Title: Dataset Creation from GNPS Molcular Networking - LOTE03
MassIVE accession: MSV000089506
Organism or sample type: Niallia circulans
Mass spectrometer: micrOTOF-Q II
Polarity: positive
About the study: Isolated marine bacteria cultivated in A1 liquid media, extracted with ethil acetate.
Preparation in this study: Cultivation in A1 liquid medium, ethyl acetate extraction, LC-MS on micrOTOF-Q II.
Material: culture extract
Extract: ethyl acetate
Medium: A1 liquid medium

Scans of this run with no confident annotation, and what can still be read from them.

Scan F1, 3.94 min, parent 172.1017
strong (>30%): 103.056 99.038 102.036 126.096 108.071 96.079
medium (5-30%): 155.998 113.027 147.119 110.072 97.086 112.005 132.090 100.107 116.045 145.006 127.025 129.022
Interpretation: Neutral losses: CH2O2 to 126.096, C3H9N to 113.027. No formula scored well. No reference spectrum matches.

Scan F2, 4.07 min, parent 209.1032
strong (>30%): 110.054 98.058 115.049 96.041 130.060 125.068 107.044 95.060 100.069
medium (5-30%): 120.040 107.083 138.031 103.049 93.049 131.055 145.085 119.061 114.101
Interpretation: Neutral losses: C6H6 to 131.055. Fragments with one fitting formula: 95.060 C5H7N2+. No formula scored well. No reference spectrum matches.

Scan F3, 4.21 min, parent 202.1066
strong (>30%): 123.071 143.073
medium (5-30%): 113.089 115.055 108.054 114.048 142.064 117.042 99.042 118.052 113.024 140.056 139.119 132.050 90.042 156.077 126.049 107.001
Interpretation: Fragments with one fitting formula: 113.024 C5H5O3+. No formula scored well. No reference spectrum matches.

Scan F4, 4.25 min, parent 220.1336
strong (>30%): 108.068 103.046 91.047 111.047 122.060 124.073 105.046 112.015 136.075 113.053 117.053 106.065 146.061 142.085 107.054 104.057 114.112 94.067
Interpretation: Tentative composition C13H18NO2+. Much of the strong signal is not assigned to this ion.

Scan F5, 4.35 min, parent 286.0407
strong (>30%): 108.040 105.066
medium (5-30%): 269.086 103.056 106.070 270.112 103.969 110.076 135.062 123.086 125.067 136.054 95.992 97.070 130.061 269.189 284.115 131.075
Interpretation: Formula candidates: C8H11ClF2N3O4+ (55% of fragment height). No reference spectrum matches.

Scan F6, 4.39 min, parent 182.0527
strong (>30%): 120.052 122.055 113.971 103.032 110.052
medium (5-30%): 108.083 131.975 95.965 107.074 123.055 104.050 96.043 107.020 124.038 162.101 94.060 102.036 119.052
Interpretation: Neutral losses: C2H5NO2 to 107.020. Fragments with one fitting formula: 104.050 C7H6N+. No formula scored well. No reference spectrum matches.

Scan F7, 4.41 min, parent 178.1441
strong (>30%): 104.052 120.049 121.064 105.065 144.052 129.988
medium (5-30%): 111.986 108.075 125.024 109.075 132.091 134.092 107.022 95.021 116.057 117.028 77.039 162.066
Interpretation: No formula scored well. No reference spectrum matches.

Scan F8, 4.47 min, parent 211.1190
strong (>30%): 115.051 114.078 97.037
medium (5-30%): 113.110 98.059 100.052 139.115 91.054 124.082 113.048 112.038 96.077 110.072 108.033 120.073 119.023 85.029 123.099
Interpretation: Fragments with one fitting formula: 91.054 C7H7+. Possible markers: 91.054 (benzyl or tropylium). No formula scored well. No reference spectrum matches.

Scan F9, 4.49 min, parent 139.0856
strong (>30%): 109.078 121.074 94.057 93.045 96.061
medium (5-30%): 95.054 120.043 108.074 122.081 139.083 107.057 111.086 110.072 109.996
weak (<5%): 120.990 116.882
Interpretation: Tentative composition C7H11N2O+. This scan alone may not settle the call.

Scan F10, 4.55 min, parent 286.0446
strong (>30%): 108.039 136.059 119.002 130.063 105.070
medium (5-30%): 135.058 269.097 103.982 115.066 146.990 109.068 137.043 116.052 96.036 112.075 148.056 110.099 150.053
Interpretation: No formula scored well. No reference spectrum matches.

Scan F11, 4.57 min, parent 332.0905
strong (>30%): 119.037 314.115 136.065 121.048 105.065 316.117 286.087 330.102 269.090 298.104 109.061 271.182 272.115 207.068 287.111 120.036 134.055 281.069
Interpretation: Neutral losses: H2S to 298.104. Fragments with one fitting formula: 105.065 C3H9N2O2+. No formula scored well. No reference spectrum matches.

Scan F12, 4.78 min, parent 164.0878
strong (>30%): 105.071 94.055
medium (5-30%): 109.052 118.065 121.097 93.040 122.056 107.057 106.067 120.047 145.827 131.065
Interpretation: No formula scored well. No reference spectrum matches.

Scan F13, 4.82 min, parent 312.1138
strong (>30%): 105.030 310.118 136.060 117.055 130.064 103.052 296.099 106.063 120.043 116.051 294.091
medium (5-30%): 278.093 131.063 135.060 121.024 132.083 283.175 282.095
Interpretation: Fragments with one fitting formula: 117.055 C5H9O3+. No formula scored well. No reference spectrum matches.

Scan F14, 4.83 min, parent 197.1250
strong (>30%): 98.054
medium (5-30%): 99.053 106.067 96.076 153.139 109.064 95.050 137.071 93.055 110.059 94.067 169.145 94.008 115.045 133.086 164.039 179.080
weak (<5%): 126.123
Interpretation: No formula scored well. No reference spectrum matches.

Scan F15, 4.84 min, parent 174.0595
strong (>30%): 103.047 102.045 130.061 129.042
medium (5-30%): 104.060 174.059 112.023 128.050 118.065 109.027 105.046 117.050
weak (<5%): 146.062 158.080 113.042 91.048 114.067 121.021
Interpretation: No formula scored well. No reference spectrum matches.

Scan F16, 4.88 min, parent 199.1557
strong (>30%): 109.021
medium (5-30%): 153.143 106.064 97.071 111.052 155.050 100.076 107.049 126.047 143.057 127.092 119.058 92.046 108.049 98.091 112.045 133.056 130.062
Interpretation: No formula scored well. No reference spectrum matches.

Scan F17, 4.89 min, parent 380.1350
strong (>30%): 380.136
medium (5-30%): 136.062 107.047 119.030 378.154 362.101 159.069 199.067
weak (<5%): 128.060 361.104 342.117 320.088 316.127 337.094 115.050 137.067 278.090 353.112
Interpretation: No formula scored well. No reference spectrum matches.

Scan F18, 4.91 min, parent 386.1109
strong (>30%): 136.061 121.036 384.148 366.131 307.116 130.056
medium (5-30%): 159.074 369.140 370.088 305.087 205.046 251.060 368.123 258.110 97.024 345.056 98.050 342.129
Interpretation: No formula scored well. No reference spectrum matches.

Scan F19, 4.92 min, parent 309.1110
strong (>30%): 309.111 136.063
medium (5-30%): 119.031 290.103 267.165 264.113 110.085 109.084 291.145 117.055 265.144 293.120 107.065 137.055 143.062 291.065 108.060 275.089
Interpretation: Fragments with one fitting formula: 117.055 C5H9O3+. No formula scored well. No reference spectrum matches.

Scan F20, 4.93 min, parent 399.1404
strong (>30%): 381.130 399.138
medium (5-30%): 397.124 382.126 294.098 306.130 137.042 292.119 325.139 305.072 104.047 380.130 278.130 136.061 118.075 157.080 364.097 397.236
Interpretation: Neutral losses: H2O to 381.130, C2H2O3 to 325.139. No formula scored well. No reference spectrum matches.

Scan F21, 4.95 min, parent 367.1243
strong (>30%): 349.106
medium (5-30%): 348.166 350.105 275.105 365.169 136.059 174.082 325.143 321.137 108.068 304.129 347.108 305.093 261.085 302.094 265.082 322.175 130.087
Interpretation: Fragments with one fitting formula: 130.087 C6H12NO2+. No formula scored well. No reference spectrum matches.

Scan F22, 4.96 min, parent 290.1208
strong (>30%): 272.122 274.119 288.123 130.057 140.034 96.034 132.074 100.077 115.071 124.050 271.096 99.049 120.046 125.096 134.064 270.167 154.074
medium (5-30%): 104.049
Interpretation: Fragments with one fitting formula: 104.049 C7H6N+, 100.077 C5H10NO+. No formula scored well. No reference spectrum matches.

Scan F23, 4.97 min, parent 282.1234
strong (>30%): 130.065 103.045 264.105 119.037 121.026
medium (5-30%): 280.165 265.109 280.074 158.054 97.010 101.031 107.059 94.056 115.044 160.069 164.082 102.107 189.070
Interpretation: Tentative composition C16H16N3O2+.

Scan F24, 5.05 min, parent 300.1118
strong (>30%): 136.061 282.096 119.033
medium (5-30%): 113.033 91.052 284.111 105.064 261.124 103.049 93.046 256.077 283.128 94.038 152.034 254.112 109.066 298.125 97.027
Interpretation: Fragments with one fitting formula: 109.066 C7H9O+. No formula scored well. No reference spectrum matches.

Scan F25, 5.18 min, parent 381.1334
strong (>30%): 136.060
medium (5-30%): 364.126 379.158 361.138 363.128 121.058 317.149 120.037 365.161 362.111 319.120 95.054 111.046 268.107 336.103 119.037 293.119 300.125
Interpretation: No formula scored well. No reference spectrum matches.
